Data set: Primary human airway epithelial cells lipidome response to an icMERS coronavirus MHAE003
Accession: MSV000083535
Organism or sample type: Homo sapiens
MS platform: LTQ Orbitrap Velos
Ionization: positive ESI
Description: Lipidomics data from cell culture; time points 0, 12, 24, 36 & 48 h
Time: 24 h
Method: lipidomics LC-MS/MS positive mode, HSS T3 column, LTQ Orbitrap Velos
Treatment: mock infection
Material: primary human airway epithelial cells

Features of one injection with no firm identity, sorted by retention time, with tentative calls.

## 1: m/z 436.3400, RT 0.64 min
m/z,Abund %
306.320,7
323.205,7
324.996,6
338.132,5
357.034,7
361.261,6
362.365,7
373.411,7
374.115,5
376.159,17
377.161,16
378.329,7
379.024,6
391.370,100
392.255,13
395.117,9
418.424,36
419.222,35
Tentative composition C26H46NO4+. Some main peaks are unassigned, so the spectrum may be mixed.

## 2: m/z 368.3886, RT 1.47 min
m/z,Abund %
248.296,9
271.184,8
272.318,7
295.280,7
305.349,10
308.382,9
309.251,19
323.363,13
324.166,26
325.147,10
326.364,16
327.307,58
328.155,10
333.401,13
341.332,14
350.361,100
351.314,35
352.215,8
Tentative composition C24H50NO+. This scan alone may not settle the call. Some main peaks are unassigned, so the spectrum may be mixed.

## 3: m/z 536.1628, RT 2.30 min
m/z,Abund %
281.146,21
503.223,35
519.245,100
Reads as siloxane background ion. This scan alone may not settle the call. Confidence 0.93.
